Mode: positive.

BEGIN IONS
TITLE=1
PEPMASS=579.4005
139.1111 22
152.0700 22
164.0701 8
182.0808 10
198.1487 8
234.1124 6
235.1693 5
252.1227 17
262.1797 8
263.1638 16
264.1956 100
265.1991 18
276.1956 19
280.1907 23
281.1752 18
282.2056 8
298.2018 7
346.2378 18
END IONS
Ranked ion formulas (unconfirmed): C32H55N2O7+ (91% of fragment height). If C32H55N2O7+: main product ions: 282.2056 C16H28NO3+, 280.1907 C16H26NO3+, 276.1956 C17H26NO2+, 264.1956 C16H26NO2+, 263.1638 C16H23O3+, 262.1797 C16H24NO2+, 252.1227 C13H18NO4+, 234.1124 C13H16NO3+, 198.1487 C11H20NO2+, 182.0808 C9H12NO3+, 164.0701 C9H10NO2+, 152.0700 C8H10NO2+, 139.1111 C9H15O+. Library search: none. It comes off at 368 s.

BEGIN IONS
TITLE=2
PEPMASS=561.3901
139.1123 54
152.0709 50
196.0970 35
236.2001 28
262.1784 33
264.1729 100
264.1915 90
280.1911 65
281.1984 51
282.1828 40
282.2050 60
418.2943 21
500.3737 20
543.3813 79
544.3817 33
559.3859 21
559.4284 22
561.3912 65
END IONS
The ion at 281.1984 would be the monomer if this is a proton-bound dimer. Formula: undetermined. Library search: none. It comes off at 370 s.

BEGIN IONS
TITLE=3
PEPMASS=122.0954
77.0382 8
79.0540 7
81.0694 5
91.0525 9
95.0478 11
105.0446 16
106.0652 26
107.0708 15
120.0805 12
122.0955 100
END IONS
Ion C8H12N+, likely [M+H]+ of C8H11N; structure open. It comes off at 372 s.

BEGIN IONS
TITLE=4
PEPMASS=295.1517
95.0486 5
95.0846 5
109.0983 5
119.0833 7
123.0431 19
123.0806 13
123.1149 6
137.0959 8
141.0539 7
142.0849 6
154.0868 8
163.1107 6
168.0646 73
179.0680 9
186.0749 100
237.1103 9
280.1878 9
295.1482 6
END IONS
Ion formula probably C14H24NaO5+. This spectrum alone may not be enough to confirm it. Much of the strong signal is not assigned to this ion. It comes off at 374 s.

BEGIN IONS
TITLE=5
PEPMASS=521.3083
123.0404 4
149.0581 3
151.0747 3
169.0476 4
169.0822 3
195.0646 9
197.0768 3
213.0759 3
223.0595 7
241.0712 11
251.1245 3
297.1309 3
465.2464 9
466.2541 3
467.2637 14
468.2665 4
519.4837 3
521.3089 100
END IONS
Ion formula probably C27H46NaO8+. A better scan would help confirm this. It comes off at 377 s.

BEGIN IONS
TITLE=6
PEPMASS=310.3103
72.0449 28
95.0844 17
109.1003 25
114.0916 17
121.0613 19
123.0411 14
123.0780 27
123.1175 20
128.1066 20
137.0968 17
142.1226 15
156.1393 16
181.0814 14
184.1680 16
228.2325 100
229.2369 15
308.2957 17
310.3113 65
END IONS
Small ions: 142.1226 C8H16NO+, 128.1066 C7H14NO+, 109.1003 C8H13+, 95.0844 C7H11+. Formula: undetermined. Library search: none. It comes off at 378 s.

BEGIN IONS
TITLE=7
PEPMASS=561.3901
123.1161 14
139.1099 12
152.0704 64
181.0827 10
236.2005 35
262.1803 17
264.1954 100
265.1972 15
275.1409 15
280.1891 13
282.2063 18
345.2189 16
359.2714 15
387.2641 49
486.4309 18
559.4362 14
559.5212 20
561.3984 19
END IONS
Small ions: 152.0704 C8H10NO2+, 123.1161 C9H15+. Formula: undetermined. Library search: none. It comes off at 381 s.

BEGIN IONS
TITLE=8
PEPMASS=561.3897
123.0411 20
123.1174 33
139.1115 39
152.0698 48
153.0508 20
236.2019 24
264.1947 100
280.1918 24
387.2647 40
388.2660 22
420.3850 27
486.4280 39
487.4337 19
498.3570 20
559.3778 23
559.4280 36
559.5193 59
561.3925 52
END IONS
Small ions: 152.0698 C8H10NO2+, 139.1115 C9H15O+. Formula: undetermined. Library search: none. It comes off at 383 s.

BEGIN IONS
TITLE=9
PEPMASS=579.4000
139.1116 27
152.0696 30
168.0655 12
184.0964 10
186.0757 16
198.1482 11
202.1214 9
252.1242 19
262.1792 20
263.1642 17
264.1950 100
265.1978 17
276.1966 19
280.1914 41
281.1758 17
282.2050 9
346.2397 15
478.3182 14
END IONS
Small ions: 168.0655 C8H10NO3+, 139.1116 C9H15O+. Formula: undetermined. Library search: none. It comes off at 384 s.

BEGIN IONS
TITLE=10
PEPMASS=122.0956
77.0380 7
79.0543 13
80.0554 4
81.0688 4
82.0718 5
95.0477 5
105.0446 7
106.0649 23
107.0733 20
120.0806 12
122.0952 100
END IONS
Ion C8H12N+, likely [M+H]+ of C8H11N; structure open. Estimated probability 0.89. It comes off at 390 s.
Structure candidates for C8H11N [M+H]+, most likely first: 2,4,6-Trimethylpyridine, Cc1cc(C)nc(C)c1: 0.21; 3,5-Xylidine, Cc1cc(C)cc(N)c1: 0.04; 2,3-Xylidine, Cc1cccc(N)c1C: 0.03; 2,4-Dimethylaniline, Cc1ccc(N)c(C)c1: 0.03; not listed: 0.69
Peak assignments: 122.0952 = precursor; 107.0733 = C7H9N+•; 106.0649 = C7H8N+ loss of CH4; 81.0688 = C6H9+ loss of C2H3N; 79.0543 = C6H7+ loss of C2H5N; 77.0380 = C6H5+ loss of C2H7N

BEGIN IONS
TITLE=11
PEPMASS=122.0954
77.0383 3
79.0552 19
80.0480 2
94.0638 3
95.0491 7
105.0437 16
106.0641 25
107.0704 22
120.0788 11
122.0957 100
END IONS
Losses from the precursor: C2H4 to 94.0638, C2H7N to 77.0383. Small ions: 107.0704 C4H11O3+, 106.0641 C7H8N+, 77.0383 C6H5+. Formula: undetermined. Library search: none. It comes off at 392 s.

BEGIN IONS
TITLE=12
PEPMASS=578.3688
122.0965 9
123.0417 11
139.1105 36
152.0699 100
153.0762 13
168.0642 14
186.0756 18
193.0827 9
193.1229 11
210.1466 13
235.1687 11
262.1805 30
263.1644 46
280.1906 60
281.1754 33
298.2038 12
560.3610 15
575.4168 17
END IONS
Small ions: 152.0699 C8H10NO2+, 122.0965 C8H12N+. Formula: undetermined. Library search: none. It comes off at 393 s.

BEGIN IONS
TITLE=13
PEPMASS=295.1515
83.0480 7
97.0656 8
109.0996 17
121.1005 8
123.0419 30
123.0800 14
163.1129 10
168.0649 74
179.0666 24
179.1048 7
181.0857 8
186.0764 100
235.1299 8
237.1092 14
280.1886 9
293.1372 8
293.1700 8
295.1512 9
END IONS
Small ions: 121.1005 C9H13+. Formula: undetermined. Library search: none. It comes off at 396 s.

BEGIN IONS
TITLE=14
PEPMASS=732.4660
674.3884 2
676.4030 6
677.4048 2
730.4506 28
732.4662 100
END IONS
Losses from the precursor: C4H8 to 676.4030. Ranked ion formulas (unconfirmed): C41H66NO10+ (89% of fragment height). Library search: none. It comes off at 398 s.

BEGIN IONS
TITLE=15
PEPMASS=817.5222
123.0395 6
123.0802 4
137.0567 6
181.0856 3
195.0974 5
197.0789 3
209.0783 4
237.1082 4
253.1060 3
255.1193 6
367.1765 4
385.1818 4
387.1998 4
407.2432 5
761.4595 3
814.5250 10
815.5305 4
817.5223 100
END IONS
Formula: undetermined. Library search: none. It comes off at 401 s.

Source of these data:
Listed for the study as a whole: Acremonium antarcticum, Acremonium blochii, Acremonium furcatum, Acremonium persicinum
Instrument: impact HD
Preparation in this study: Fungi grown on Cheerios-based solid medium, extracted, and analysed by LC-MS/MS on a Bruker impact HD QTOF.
Medium: Cheerios-based medium
Material: fungal culture extract
Study: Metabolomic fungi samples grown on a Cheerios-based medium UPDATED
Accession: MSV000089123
